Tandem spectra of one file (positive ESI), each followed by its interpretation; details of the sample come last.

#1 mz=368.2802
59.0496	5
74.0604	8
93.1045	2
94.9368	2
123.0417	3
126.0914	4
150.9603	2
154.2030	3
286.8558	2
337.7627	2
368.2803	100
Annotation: Best ion formula, uncertain: C21H38NO4+. Possibly formed in the source. Confidence 0.52. Elutes at 3.8 min.
Annotated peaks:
- 59.0496 C3H7O+
- 74.0604 C3H8NO+
- 126.0914 C7H12NO+
- 368.2803 precursor

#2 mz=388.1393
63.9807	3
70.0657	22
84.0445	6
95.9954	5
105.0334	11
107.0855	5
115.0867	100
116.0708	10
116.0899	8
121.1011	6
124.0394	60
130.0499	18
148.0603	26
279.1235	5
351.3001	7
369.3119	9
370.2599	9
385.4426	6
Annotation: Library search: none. No formula scored well. By mass alone: 148.0603 C5H10NO4+, 130.0499 C5H8NO3+, 124.0394 C6H6NO2+, 121.1011 C9H13+, 116.0708 C5H10NO2+, 115.0867 C5H11N2O+, 107.0855 C8H11+, 105.0334 C7H5O+, 84.0445 C4H6NO+, 70.0657 C4H8N+. Elutes at 5.5 min.

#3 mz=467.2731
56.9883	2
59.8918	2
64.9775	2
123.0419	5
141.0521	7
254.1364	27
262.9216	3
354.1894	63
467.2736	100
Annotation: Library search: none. Candidate ion formulas, none certain: C22H40N2NaO7+ (75% of fragment height). Elutes at 5.4 min.

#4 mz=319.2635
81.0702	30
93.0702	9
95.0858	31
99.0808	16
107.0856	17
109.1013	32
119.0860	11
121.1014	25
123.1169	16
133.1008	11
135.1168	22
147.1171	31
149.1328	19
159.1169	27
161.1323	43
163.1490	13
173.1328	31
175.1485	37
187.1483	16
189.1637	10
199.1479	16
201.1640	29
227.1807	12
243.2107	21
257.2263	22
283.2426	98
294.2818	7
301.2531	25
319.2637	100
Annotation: Tentatively 3alpha-hydroxy-5alpha-pregnan-20-one, CC(=O)C1CCC2C3CCC4CC(O)CCC4(C)C3CCC12C or a related isomer (C21H34O2, [M+H]+). Likely class: Steroids and steroid derivatives. Confidence 0.52. Elutes at 6.0 min.
Possible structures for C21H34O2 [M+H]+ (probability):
- 32% 3alpha-hydroxy-5alpha-pregnan-20-one, CC(=O)C1CCC2C3CCC4CC(O)CCC4(C)C3CCC12C
- 6% CC(=O)C1CCC2C3CCC4CC(C)(O)CCC4C3CCC12C
- 4% CC(=O)C1CCC2C3CCC4(C)CC(O)CCC4C3CCC12C
- 3% CC=C1CCC2C3CCC4CC(O)CCC4(C)C3C(O)CC12C
- 55% other
Annotated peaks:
- 81.0702 C6H9+
- 93.0702 C7H9+
- 95.0858 C7H11+
- 99.0808 C6H11O+
- 107.0856 C8H11+
- 109.1013 C8H13+
- 119.0860 C9H11+
- 121.1014 C9H13+
- 123.1169 C9H15+
- 133.1008 C10H13+
- 135.1168 C10H15+
- 147.1171 C11H15+
- 149.1328 C11H17+
- 159.1169 C12H15+
- 161.1323 C12H17+
- 163.1490 C12H19+
- 173.1328 C13H17+
- 175.1485 C13H19+
- 187.1483 C14H19+
- 189.1637 C14H21+
- 201.1640 C15H21+
- 243.2107 C18H27+ (C3H8O2 lost)
- 257.2263 C19H29+ (C2H6O2 lost)
- 283.2426 C21H31+ (2 H2O lost)
- 301.2531 C21H33O+ (H2O lost)
- 319.2637 precursor

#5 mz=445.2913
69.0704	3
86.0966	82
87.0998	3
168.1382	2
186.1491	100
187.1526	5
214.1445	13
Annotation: Tentatively Subenniatin A, CC(C)C(O)C(=O)N(C)C(C(=O)OC(C(=O)N(C)C(C(=O)O)C(C)C)C(C)C)C(C)C (C22H40N2O7, [M+H]+). Confidence 0.55. Elutes at 5.3 min.
Possible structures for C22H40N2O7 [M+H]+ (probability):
- 55% Subenniatin A, CC(C)C(O)C(=O)N(C)C(C(=O)OC(C(=O)N(C)C(C(=O)O)C(C)C)C(C)C)C(C)C
- 45% other
Annotated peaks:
- 86.0966 C5H12N+
- 186.1491 C10H20NO2+
- 214.1445 C11H20NO3+

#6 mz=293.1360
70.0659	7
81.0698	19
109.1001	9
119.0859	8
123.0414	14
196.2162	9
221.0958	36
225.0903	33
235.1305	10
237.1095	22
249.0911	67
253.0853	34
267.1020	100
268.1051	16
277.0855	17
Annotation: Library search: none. No formula scored well. By mass alone: 119.0859 C9H11+, 81.0698 C6H9+. Elutes at 3.5 min.

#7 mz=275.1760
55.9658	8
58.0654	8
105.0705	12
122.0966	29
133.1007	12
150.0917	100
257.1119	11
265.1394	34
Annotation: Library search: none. No formula scored well. By mass alone: 150.0917 C9H12NO+, 122.0966 C8H12N+, 105.0705 C8H9+, 58.0654 C3H8N+. Elutes at 4.4 min.

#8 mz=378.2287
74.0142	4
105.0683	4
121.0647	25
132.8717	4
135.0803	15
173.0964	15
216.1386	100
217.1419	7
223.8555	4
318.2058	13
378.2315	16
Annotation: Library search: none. Candidate ion formulas, none certain: C21H32NO5+ (61% of fragment height). By mass alone: 135.0803 C9H11O+, 121.0647 C8H9O+. Elutes at 3.9 min.

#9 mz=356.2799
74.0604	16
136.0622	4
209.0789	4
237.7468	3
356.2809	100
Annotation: Best ion formula, uncertain: C20H38NO4+. Confidence 0.81. Elutes at 3.5 min.
Annotated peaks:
- 74.0604 C3H8NO+
- 356.2809 precursor

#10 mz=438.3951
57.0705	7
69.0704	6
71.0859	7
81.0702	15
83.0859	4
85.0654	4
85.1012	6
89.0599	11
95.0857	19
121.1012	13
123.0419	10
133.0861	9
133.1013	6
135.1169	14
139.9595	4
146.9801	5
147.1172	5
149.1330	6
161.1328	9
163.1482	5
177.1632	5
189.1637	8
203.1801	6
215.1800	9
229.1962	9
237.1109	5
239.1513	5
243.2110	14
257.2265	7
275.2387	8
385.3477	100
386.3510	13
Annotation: Best ion formula, uncertain: C27H52NO3+. Likely class: Steroids and steroid derivatives. Confidence 0.53. Elutes at 7.0 min.
Annotated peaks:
- 57.0705 C4H9+
- 69.0704 C5H9+
- 71.0859 C5H11+
- 81.0702 C6H9+
- 83.0859 C6H11+
- 85.1012 C6H13+
- 95.0857 C7H11+
- 121.1012 C9H13+
- 133.1013 C10H13+
- 135.1169 C10H15+
- 147.1172 C11H15+
- 149.1330 C11H17+
- 161.1328 C12H17+
- 163.1482 C12H19+
- 177.1632 C13H21+
- 189.1637 C14H21+
- 203.1801 C15H23+
- 215.1800 C16H23+
- 229.1962 C17H25+
- 385.3477 C27H45O+ (2 H2O + NH3 lost)

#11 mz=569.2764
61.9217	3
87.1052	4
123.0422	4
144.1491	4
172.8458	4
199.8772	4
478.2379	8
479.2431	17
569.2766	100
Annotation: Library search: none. Candidate ion formulas, none certain: C27H46NaO9S+ (48% of fragment height). Elutes at 6.9 min.

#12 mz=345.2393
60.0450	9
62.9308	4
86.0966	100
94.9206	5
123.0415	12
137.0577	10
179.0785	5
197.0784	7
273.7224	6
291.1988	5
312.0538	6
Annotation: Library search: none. Candidate ion formulas, none certain: C17H33N2O5+ (36% of fragment height). By mass alone: 86.0966 C5H12N+, 60.0450 C2H6NO+. Elutes at 3.8 min.

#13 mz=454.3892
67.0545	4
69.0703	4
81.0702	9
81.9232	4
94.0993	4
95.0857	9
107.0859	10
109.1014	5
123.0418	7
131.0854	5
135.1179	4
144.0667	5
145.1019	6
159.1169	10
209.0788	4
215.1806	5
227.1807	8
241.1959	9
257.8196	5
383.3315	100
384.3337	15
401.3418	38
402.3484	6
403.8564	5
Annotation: Likely 5beta-cholestane-3alpha,7alpha,12alpha,26-tetrol, CC(CO)CCCC(C)C1CCC2C3C(O)CC4CC(O)CCC4(C)C3CC(O)C12C or a close isomer (C27H48O4, [M+NH4]+). Likely class: Steroids and steroid derivatives. Confidence 0.89. Elutes at 5.2 min.
Possible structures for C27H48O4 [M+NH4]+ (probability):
- 20% 5beta-cholestane-3alpha,7alpha,12alpha,26-tetrol, CC(CO)CCCC(C)C1CCC2C3C(O)CC4CC(O)CCC4(C)C3CC(O)C12C
- 5% 5beta-Cholestane-3alpha,7alpha,12alpha,23-tetrol, CC(C)CC(O)CC(C)C1CCC2C3C(O)CC4CC(O)CCC4(C)C3CC(O)C12C
- 4% Cholestane-3,7,12,25-tetrol, CC(CCCC(C)(C)O)C1CCC2C3C(O)CC4CC(O)CCC4(C)C3CC(O)C12C
- 4% 5alpha-Cholestane-3alpha,7alpha,16alpha,26-tetrol, CC(CO)CCCC(C)C1C(O)CC2C3C(O)CC4CC(O)CCC4(C)C3CCC21C
- 3% 5beta-cholestane-3alpha,7alpha,12alpha,24-tetrol, CC(C)C(O)CCC(C)C1CCC2C3C(O)CC4CC(O)CCC4(C)C3CC(O)C12C
- 64% other
Annotated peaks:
- 81.0702 C6H9+
- 95.0857 C7H11+
- 107.0859 C8H11+
- 109.1014 C8H13+
- 131.0854 C10H11+
- 145.1019 C11H13+
- 159.1169 C12H15+
- 215.1806 C16H23+
- 227.1807 C17H23+
- 241.1959 C18H25+
- 383.3315 C27H43O+ (H9NO3 lost)
- 401.3418 C27H45O2+ (2 H2O + NH3 lost)

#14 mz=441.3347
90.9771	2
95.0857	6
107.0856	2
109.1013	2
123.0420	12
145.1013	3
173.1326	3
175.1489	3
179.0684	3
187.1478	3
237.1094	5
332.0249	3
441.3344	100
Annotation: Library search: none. No formula scored well. By mass alone: 173.1326 C13H17+, 145.1013 C11H13+, 109.1013 C8H13+, 107.0856 C8H11+, 95.0857 C7H11+. Elutes at 7.1 min.

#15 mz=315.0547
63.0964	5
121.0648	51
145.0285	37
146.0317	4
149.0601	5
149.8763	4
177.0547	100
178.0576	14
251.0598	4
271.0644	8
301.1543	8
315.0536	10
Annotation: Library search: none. Candidate ion formulas, none certain: C14H11N4O3S+ (64% of fragment height); C13H17O5P2+ (71% of fragment height). By mass alone: 121.0648 C8H9O+. Elutes at 3.6 min.

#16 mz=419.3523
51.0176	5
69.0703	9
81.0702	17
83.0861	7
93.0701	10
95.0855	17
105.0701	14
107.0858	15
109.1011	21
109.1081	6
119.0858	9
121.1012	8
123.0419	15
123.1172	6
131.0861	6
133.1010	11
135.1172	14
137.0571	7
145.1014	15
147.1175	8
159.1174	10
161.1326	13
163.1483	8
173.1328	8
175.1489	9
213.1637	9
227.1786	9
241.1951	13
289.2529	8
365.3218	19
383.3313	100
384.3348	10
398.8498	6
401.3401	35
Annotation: Likely formula C27H46O3 ([M+H]+, ion C27H47O3+). Likely class: Steroids and steroid derivatives. Confidence 0.85. Elutes at 5.2 min.
Possible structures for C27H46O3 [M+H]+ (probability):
- 27% cholest-5-ene-3beta,7alpha,26-triol, CC(CO)CCCC(C)C1CCC2C3C(O)C=C4CC(O)CCC4(C)C3CCC12C
- 6% CC(CO)CCCC(C)C1CC(O)C2=C3CCC4CC(O)CCC4(C)C3CCC21C
- 5% CC(CCCC(C)(C)O)C1CCC2C(=CC=C3CC(O)C(C)C(O)C3)CCCC21C
- 62% other
Annotated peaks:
- 69.0703 C5H9+
- 81.0702 C6H9+
- 83.0861 C6H11+
- 93.0701 C7H9+
- 95.0855 C7H11+
- 105.0701 C8H9+
- 107.0858 C8H11+
- 109.1011 C8H13+
- 119.0858 C9H11+
- 121.1012 C9H13+
- 123.1172 C9H15+
- 131.0861 C10H11+
- 133.1010 C10H13+
- 135.1172 C10H15+
- 145.1014 C11H13+
- 147.1175 C11H15+
- 159.1174 C12H15+
- 161.1326 C12H17+
- 163.1483 C12H19+
- 173.1328 C13H17+
- 175.1489 C13H19+
- 213.1637 C16H21+
- 289.2529 C20H33O+
- 365.3218 C27H41+ (3 H2O lost)
- 383.3313 C27H43O+ (2 H2O lost)

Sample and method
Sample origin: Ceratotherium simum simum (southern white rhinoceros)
Mass spectrometer: Q Exactive
Sample: material: feces; extract: methanol-water (1:1); sex: female; health: healthy; method: C18 reverse phase, positive ESI, Q Exactive
Data set: SD Zoo - Rhino fecal samples 2019
Tags: Rhino, fecal
